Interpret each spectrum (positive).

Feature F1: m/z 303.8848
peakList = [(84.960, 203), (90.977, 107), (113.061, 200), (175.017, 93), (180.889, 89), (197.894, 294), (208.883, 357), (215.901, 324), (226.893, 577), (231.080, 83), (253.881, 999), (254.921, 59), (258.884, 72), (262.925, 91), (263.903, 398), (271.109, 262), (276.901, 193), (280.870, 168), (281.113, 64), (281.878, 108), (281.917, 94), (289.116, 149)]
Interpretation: Reads as inorganic or metal-containing ion. (p = 0.80). RT 4.2 min.

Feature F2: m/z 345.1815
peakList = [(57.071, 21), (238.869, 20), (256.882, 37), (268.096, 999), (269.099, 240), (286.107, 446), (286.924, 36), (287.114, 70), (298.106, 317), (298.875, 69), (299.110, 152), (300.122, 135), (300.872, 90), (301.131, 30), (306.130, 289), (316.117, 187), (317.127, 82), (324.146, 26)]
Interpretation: Ion formula probably C19H25N2O4+. (p = 0.86). RT 4.2 min.
Assigned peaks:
268.096 C16H14NO3+ (loss of C3H11NO)
286.107 C16H16NO4+ (loss of C3H9N)
300.122 C17H18NO4+ (loss of C2H7N)
Structure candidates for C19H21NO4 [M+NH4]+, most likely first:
CC(C)OC(=O)c1cc2cc3c4c(c2oc1=O)CCCN4CCC3 (43%)
other (57%)

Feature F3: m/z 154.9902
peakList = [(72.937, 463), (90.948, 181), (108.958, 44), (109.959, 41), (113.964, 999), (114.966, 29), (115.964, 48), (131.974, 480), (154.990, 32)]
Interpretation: Reads as inorganic or metal-containing ion. (p = 0.80). RT 4.2 min.

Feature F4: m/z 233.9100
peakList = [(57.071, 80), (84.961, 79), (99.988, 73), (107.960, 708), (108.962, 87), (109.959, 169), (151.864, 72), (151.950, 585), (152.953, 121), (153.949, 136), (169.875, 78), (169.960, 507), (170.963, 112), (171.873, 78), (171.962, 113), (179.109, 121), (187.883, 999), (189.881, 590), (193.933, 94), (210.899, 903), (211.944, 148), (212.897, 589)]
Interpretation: Reads as inorganic or metal-containing ion. (p = 0.80). RT 4.3 min.

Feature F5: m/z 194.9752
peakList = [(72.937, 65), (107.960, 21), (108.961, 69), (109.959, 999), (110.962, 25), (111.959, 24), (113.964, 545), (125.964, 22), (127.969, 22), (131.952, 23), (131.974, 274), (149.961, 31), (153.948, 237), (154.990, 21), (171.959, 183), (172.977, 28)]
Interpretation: Reads as inorganic or metal-containing ion. (p = 0.80). RT 4.3 min.

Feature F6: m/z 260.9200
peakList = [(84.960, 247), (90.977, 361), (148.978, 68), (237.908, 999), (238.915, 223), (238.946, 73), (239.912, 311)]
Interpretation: Reads as inorganic or metal-containing ion. This scan alone may not settle the call. (p = 0.76). RT 4.3 min.

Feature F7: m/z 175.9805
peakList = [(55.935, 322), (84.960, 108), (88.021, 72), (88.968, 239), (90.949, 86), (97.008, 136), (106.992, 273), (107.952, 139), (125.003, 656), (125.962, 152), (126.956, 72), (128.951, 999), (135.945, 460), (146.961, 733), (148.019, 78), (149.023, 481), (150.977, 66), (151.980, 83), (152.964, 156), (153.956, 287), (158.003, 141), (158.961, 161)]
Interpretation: Reads as inorganic or metal-containing ion. (p = 0.80). RT 4.3 min.

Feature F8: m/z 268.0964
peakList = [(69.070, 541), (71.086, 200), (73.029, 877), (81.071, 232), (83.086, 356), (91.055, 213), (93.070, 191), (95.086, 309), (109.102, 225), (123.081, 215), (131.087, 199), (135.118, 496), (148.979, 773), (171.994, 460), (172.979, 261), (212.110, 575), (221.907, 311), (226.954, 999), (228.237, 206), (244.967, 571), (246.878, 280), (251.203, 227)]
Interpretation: No annotation. RT 4.3 min.

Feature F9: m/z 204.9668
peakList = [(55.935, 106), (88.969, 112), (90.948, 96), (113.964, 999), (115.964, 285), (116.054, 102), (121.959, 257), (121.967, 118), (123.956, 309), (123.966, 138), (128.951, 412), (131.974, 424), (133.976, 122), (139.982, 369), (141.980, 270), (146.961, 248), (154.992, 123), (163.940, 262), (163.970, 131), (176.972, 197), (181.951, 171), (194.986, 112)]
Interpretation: Probably not a sample metabolite as such: iron adduct ion, FeC5H6N2O2Na+. (p = 0.95). RT 4.3 min.

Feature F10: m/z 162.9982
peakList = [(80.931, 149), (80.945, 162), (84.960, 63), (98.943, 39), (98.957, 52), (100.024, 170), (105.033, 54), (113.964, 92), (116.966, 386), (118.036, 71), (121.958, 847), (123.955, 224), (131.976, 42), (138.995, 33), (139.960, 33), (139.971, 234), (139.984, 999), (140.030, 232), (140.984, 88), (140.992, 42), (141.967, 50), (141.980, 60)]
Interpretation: Reads as inorganic or metal-containing ion. This scan alone may not settle the call. (p = 0.77). RT 4.3 min.

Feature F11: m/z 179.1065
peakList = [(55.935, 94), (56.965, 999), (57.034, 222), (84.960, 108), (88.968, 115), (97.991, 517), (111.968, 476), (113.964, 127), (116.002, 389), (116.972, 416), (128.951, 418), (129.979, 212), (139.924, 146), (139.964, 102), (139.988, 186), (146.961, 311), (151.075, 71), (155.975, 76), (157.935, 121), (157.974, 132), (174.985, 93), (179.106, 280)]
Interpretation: Ion formula probably C11H15O2+. This scan alone may not settle the call. Some main peaks are unassigned, so the spectrum may be mixed. RT 4.3 min.

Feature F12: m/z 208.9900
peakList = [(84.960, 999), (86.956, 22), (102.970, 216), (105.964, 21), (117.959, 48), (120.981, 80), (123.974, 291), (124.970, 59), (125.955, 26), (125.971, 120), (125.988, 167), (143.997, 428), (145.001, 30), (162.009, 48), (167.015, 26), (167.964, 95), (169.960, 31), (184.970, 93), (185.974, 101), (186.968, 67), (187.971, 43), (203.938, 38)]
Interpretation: Reads as inorganic or metal-containing ion. (p = 0.80). RT 4.3 min.

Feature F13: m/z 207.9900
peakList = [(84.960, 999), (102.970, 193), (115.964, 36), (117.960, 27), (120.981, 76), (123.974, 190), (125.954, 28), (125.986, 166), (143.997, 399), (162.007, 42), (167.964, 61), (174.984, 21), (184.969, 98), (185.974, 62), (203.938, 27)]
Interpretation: Reads as inorganic or metal-containing ion. (p = 0.80). RT 4.3 min.

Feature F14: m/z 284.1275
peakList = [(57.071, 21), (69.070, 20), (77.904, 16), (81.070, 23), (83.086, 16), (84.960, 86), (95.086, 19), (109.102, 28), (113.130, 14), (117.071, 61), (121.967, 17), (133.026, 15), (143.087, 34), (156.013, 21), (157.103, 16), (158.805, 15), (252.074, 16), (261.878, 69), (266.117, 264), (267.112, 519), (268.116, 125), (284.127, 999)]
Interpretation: Ion formula probably C17H18NO3+. The call may need more than this one scan. RT 4.3 min.

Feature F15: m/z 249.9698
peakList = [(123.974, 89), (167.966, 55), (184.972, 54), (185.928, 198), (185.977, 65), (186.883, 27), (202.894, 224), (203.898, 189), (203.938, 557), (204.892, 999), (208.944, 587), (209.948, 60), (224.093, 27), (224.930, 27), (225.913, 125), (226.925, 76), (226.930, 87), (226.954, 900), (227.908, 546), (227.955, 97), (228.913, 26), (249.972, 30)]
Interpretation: Reads as inorganic or metal-containing ion. (p = 0.80). RT 4.4 min.

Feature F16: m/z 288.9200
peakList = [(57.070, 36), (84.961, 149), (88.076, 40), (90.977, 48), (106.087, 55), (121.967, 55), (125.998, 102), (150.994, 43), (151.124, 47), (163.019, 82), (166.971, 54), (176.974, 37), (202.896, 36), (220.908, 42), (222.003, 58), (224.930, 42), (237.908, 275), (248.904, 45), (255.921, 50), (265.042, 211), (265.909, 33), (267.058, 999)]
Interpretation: Reads as inorganic or metal-containing ion. (p = 0.80). RT 4.4 min.

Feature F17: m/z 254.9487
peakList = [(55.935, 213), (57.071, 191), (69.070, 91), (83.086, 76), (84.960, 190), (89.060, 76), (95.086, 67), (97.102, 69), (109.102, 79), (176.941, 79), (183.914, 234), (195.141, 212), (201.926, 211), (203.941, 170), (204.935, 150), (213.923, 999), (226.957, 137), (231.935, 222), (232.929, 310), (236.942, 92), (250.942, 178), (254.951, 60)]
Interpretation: Reads as inorganic or metal-containing ion. (p = 0.80). RT 4.4 min.

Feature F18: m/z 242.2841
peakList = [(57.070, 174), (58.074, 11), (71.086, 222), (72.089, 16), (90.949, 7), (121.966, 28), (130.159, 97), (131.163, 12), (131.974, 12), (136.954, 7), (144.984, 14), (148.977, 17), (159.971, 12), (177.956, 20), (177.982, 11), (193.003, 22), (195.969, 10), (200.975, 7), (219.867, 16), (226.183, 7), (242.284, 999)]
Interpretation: Composition C16H36N+; not identified further. Class: Organonitrogen compounds. This scan alone may not settle the call. (p = 0.96). RT 4.4 min.
Assigned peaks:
57.070 C4H9+
71.086 C5H11+
130.159 C8H20N+
242.284 C16H36N+ (precursor)

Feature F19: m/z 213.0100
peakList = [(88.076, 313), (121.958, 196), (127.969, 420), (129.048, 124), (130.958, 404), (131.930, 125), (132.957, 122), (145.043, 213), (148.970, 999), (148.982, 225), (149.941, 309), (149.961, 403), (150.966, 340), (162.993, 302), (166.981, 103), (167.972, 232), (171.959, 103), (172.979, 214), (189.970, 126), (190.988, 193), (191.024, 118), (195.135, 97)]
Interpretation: Reads as inorganic or metal-containing ion. (p = 0.80). RT 4.4 min.

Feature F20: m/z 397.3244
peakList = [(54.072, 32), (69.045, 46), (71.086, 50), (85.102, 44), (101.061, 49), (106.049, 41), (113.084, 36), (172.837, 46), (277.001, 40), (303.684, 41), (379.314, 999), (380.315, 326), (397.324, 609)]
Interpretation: Precursor loses H2O to 379.314. RT 4.4 min.

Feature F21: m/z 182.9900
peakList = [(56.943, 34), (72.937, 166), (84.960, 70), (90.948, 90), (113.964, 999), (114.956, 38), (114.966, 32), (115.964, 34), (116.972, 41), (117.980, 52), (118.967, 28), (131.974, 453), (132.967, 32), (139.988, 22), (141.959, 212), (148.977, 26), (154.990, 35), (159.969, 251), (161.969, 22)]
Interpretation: Reads as inorganic or metal-containing ion. (p = 0.80). RT 4.4 min.

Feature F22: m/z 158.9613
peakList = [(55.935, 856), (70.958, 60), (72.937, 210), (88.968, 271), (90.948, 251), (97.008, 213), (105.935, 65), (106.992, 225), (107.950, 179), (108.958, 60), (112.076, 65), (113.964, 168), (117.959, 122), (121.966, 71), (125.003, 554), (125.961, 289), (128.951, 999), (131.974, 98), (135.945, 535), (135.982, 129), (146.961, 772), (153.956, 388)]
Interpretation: Reads as inorganic or metal-containing ion. (p = 0.80). RT 4.4 min.

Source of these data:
Mass spectrometer: Q Exactive
Study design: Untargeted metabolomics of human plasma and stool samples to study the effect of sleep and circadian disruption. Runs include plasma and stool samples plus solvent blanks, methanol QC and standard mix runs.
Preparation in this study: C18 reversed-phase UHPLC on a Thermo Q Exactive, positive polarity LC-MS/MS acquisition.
Sample: run type: standard; method: C18 RP-UHPLC, positive mode, Q Exactive
Study: ONR HumanStudy
Tags: Sleep
